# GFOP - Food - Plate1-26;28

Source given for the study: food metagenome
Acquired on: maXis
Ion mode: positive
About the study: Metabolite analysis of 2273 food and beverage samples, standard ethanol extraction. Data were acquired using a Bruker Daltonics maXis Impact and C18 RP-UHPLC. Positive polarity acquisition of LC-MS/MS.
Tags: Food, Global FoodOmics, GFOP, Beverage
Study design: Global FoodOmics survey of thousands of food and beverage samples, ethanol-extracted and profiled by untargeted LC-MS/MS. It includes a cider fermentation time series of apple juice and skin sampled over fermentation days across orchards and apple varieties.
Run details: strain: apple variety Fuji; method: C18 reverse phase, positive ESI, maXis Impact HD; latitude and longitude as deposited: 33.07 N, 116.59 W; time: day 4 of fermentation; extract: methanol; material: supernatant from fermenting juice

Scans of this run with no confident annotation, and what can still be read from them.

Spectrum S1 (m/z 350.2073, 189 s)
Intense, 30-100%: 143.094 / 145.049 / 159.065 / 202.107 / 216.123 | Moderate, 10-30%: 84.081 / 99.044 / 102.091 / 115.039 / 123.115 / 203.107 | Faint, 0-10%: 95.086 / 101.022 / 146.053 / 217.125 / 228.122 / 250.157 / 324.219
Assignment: Ion C18H28N3O4+, likely [M+H]+ of C18H27N3O4; structure open. A better scan would help confirm this. (p = 0.77).
Peak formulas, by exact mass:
m/z 84.081 C5H10N+
m/z 95.086 C7H11+
m/z 99.044 C5H7O2+
m/z 101.022 C4H5O3+
m/z 102.091 C5H12NO+
m/z 115.039 C5H7O3+
m/z 145.049 C6H9O4+
m/z 159.065 C7H11O4+
m/z 202.107 C9H16NO4+
m/z 216.123 C10H18NO4+
m/z 228.122 C11H18NO4+

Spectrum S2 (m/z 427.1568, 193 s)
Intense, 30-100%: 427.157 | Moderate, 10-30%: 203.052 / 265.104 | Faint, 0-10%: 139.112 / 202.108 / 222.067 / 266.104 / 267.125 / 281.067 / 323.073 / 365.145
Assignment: Tentative composition C18H28NaO10+. (p = 0.76).
Peak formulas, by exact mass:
m/z 139.112 C9H15O+
m/z 203.052 C6H12NaO6+
m/z 222.067 C15H10O2+•
m/z 265.104 C12H18NaO5+
m/z 323.073 C13H16NaO8+
m/z 427.157 C18H28NaO10+ (precursor)

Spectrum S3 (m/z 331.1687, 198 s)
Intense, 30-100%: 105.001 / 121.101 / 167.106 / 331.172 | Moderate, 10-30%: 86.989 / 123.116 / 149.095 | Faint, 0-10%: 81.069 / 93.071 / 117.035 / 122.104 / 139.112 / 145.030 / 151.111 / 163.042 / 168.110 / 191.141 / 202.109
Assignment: Fragments with one fitting formula: 151.111 C10H15O+, 139.112 C9H15O+, 123.116 C9H15+, 121.101 C9H13+.

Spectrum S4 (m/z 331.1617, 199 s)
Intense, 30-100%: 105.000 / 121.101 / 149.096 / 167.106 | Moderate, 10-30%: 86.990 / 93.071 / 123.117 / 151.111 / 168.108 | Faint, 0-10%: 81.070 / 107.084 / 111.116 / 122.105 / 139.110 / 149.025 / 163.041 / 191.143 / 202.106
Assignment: Fragments with one fitting formula: 167.106 C10H15O2+, 149.096 C10H13O+, 123.117 C9H15+, 121.101 C9H13+, 111.116 C8H15+, 81.070 C6H9+.

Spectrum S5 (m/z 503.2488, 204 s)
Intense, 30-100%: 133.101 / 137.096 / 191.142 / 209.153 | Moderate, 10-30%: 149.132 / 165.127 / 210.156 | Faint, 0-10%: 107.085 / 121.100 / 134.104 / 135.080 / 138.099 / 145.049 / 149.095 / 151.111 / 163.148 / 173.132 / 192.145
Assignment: Tentatively CC1=C(C=CC(C)OC2OC(COC3OCC(O)C(O)C3O)C(O)C(O)C2O)C(C)(C)CC(=O)C1 or a related isomer (C24H38O11, [M+H]+). Likely class: Fatty Acyls. (p = 0.51).
Peak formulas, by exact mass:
m/z 133.101 C10H13+
m/z 135.080 C9H11O+
m/z 137.096 C9H13O+
m/z 145.049 C6H9O4+
m/z 149.132 C11H17+
m/z 151.111 C10H15O+
m/z 165.127 C11H17O+
m/z 173.132 C13H17+
m/z 191.142 C13H19O+
m/z 209.153 C13H21O2+
Chance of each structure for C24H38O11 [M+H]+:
CC1=C(C=CC(C)OC2OC(COC3OCC(O)C(O)C3O)C(O)C(O)C2O)C(C)(C)CC(=O)C1 25%
CC1=CC(=O)CC(C)(C)C1C=CC(C)OC1OC(COC2OC(CO)C(O)C2O)C(O)C(O)C1O 7%
CC1=C(C=CC(C)OC2OC(CO)C(O)C(O)C2OC2OCC(O)(CO)C2O)C(C)(C)CC(=O)C1 5%
3-Oxo-alpha-ionol 9-[apiosyl-(1->6)-glucoside], CC1=CC(=O)CC(C)(C)C1C=CC(C)OC1OC(COC2OCC(O)(CO)C2O)C(O)C(O)C1O 3%
none of these 60%

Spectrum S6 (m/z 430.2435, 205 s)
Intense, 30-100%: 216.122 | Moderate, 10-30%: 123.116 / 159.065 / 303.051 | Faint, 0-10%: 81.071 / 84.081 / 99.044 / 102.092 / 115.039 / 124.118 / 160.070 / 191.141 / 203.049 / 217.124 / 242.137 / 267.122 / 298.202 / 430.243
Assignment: [M+H]+ of C21H35NO8, probably COC(=O)CCC(=O)OCCN1C(C)(C)CC(OC(=O)CCC(=O)OC)CC1(C)C. Likely class: Carboxylic acids and derivatives. (p = 0.77).
Peak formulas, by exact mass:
m/z 99.044 C5H7O2+
m/z 102.092 C5H12NO+
m/z 115.039 C5H7O3+ (piece *C(=O)CCC(=O)OC)
m/z 123.116 C9H15+
m/z 159.065 C7H11O4+ (piece *CCOC(=O)CCC(=O)OC)
m/z 216.122 C10H18NO4+
m/z 267.122 C14H19O5+
m/z 430.243 C21H36NO8+ (precursor)
Chance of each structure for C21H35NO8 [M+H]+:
COC(=O)CCC(=O)OCCN1C(C)(C)CC(OC(=O)CCC(=O)OC)CC1(C)C 77%
none of these 23%

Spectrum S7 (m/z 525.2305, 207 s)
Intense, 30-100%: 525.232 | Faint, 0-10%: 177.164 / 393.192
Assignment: Ion C24H38NaO11+, likely [M+Na]+ of C24H38O11; structure open. Likely class: Fatty Acyls. Another ion of the same compound would help confirm this. (p = 0.92).
Peak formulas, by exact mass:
m/z 177.164 C13H21+
m/z 525.232 C24H38NaO11+ (precursor)

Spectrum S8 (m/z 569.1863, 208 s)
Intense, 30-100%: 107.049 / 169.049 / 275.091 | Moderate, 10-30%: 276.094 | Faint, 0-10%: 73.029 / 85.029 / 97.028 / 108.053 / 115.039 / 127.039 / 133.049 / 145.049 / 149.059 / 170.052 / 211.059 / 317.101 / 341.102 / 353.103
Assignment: Ion C26H33O14+, likely [M+H]+ of C26H32O14; structure open. Likely class: Flavonoids. (p = 1.00).
Peak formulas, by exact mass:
m/z 97.028 C5H5O2+
m/z 107.049 C7H7O+
m/z 115.039 C5H7O3+
m/z 127.039 C6H7O3+
m/z 149.059 C9H9O2+
m/z 169.049 C8H9O4+
m/z 275.091 C15H15O5+
m/z 317.101 C17H17O6+
m/z 341.102 C19H17O6+
Chance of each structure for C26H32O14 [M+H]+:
O=C(CCc1ccc(O)cc1)c1c(O)cc(O)cc1OC1OC(COC2OCC(O)C(O)C2O)C(O)C(O)C1O 30%
Phloretin xylosyl-galactoside, O=C(CCc1ccc(O)cc1)c1c(O)cc(O)cc1OC1OC(CO)C(O)C(O)C1OC1OC(CO)C(O)C1O 4%
none of these 66%

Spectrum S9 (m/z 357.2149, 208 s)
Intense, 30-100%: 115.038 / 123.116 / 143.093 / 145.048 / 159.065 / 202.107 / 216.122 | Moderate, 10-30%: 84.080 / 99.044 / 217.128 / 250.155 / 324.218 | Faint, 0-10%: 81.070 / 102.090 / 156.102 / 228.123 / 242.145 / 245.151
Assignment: Reads as magnesium adduct ion (MgC17H34N2O2Cl+). (p = 0.51)

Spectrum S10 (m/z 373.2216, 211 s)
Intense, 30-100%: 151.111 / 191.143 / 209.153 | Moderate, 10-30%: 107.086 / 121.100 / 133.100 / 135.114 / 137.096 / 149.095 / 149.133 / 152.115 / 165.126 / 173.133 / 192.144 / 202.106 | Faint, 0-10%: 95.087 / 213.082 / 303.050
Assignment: Fragments with one fitting formula: 151.111 C10H15O+, 137.096 C9H13O+, 121.100 C9H13+.

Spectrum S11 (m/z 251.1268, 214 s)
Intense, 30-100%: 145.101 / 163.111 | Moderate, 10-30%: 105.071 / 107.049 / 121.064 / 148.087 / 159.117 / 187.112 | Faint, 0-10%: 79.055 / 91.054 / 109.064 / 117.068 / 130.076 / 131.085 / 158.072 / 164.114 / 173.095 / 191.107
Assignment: Ion C14H19O4+, likely [M+H]+ of C14H18O4; structure open. (p = 0.74).
Peak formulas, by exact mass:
m/z 91.054 C7H7+
m/z 105.071 C8H9+
m/z 107.049 C7H7O+
m/z 109.064 C7H9O+
m/z 121.064 C8H9O+
m/z 131.085 C10H11+
m/z 145.101 C11H13+
m/z 148.087 C10H12O+•
m/z 159.117 C12H15+
m/z 163.111 C11H15O+
m/z 173.095 C12H13O+

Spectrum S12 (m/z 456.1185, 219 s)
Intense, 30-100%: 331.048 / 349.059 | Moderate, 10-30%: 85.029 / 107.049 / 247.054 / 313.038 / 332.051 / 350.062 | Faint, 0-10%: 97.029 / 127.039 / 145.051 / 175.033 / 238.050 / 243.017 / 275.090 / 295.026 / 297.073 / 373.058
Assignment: Fragments with one fitting formula: 127.039 C6H7O3+, 85.029 C4H5O2+.

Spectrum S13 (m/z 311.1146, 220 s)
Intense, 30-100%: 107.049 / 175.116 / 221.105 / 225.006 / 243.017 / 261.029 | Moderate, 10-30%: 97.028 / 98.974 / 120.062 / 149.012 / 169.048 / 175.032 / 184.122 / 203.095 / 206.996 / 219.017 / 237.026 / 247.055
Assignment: Fragments with one fitting formula: 107.049 C7H7O+.

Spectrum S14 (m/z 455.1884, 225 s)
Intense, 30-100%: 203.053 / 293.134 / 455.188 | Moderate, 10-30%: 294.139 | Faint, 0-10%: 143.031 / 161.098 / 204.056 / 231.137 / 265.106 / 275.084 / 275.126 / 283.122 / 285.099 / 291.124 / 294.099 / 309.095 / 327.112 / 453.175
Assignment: Ion formula C20H32NaO10+; adduct and structure open. A better scan would help confirm this.

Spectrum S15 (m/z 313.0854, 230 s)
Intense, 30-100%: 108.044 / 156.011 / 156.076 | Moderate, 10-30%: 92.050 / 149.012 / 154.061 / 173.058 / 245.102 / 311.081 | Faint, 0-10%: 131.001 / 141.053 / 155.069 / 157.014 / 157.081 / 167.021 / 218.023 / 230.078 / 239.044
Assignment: Fragments with one fitting formula: 108.044 C6H6NO+.

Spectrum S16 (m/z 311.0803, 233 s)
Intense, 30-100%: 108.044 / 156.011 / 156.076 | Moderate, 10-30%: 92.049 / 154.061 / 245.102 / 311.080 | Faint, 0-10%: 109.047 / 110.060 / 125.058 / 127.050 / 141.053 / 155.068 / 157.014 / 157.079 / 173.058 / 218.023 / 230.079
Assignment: [M+H]+ of C12H14N4O4S, probably Sulfadimethoxine, COc1cc(NS(=O)(=O)c2ccc(N)cc2)nc(OC)n1. Likely class: Benzene and substituted derivatives. (p = 0.79).
Peak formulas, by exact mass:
m/z 92.049 C6H6N+ (piece *c1ccc(N)cc1)
m/z 108.044 C6H6NO+
m/z 154.061 C6H8N3O2+ (piece *Nc1cc(OC)nc(OC)n1)
m/z 156.011 C6H6NO2S+ (piece *S(=O)(=O)c1ccc(N)cc1)
m/z 156.076 C6H10N3O2+ (piece *Nc1cc(OC)nc(OC)n1)
m/z 218.023 C6H8N3O4S+ (piece *S(=O)(=O)Nc1cc(OC)nc(OC)n1)
m/z 245.102 C12H13N4O2+
m/z 311.080 C12H15N4O4S+ (precursor)
Chance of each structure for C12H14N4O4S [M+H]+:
Sulfadimethoxine, COc1cc(NS(=O)(=O)c2ccc(N)cc2)nc(OC)n1 79%
sulphamoprine, COc1cc(OC)nc(NS(=O)(=O)c2ccc(N)cc2)n1 9%
Sulfadoxine, COc1ncnc(NS(=O)(=O)c2ccc(N)cc2)c1OC 5%
none of these 7%

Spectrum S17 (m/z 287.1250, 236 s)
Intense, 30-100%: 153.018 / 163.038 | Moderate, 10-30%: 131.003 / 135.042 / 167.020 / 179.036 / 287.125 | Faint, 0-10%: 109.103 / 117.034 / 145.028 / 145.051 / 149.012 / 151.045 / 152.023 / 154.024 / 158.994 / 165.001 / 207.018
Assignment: Reads as calcium adduct ion (CaC9H24N2O4Na+). (p = 0.50)

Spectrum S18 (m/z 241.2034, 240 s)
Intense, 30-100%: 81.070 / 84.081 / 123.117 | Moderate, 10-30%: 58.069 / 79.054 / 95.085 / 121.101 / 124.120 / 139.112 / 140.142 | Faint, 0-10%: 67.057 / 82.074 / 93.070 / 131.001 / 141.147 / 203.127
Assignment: Fragments with one fitting formula: 84.081 C5H10N+. Often a marker: 84.081 (lysine or pipecolate immonium); isomers are possible.

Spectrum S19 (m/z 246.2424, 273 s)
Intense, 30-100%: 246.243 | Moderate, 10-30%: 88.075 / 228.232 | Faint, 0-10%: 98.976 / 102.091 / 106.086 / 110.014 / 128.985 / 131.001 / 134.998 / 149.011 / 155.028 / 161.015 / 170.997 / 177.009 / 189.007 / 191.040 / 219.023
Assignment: Ion formula C14H32NO2+; adduct and structure open.

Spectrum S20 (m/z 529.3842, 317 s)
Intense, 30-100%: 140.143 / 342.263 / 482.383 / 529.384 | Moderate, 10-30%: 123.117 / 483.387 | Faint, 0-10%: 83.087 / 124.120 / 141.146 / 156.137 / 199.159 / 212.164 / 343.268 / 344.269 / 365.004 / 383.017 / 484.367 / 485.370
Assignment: Tentative composition C28H53N2O7+. (p = 0.58).
Peak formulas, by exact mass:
m/z 123.117 C9H15+
m/z 140.143 C9H18N+
m/z 156.137 C9H18NO+
m/z 212.164 C12H22NO2+
m/z 342.263 C19H36NO4+
m/z 529.384 C28H53N2O7+ (precursor)

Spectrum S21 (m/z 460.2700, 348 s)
Intense, 30-100%: 119.085 / 135.080 | Moderate, 10-30%: 107.085 | Faint, 0-10%: 91.055 / 111.045 / 120.089 / 129.029 / 129.053 / 133.063 / 136.083 / 147.064 / 170.995 / 200.042 / 281.071 / 281.139 / 415.210 / 416.217
Assignment: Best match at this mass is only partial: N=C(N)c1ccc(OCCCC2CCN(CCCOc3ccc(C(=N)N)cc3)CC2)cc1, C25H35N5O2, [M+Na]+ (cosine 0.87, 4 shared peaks). Fragments with one fitting formula: 135.080 C9H11O+, 119.085 C9H11+, 107.085 C8H11+.

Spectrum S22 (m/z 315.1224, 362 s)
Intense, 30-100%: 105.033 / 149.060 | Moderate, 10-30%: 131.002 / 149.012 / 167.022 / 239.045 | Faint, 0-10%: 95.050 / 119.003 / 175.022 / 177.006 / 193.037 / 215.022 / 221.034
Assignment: [M+H]+ of C18H18O5, probably Diethylene glycol dibenzoate, O=C(OCCOCCOC(=O)c1ccccc1)c1ccccc1. (p = 0.81).
Peak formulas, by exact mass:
m/z 105.033 C7H5O+ benzoyl
m/z 149.060 C9H9O2+ (piece *CCOC(=O)c1ccccc1)
Chance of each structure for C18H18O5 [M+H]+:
Diethylene glycol dibenzoate, O=C(OCCOCCOC(=O)c1ccccc1)c1ccccc1 81%
none of these 19%

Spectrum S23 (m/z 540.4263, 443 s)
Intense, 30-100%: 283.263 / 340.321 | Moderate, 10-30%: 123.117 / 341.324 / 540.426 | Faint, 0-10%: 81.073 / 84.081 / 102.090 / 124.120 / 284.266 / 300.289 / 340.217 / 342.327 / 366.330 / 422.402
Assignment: Ion C31H58NO6+, likely [M+H]+ of C31H57NO6; structure open. (p = 0.81).
Peak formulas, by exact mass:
m/z 123.117 C9H15+
m/z 283.263 C18H35O2+
m/z 340.321 C21H42NO2+
m/z 540.426 C31H58NO6+ (precursor)
Chance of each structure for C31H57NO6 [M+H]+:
CCCCCCCCCCCCCCCC(=O)OCCN1C(C)(C)CC(OC(=O)CCC(=O)O)CC1(C)C (in silico) 23%
none of these 77%

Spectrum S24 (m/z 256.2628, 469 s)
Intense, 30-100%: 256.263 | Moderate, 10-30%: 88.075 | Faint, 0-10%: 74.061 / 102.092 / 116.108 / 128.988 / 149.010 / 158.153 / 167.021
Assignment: Tentative composition C16H34NO+. (p = 0.55).
Peak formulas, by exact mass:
m/z 88.075 C4H10NO+
m/z 102.092 C5H12NO+
m/z 158.153 C9H20NO+
m/z 256.263 C16H34NO+ (precursor)
Chance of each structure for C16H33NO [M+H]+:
Palmitamide, CCCCCCCCCCCCCCCC(N)=O 30%
none of these 70%

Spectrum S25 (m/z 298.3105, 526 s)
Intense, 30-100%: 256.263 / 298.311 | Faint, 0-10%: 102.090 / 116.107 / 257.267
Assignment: Tentatively N-ethylheptadecanamide, CCCCCCCCCCCCCCCCC(=O)NCC or a related isomer (C19H39NO, [M+H]+). (p = 0.51).
Peak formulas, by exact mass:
m/z 102.090 C5H12NO+
m/z 116.107 C6H14NO+
m/z 256.263 C16H34NO+
m/z 298.311 C19H40NO+ (precursor)
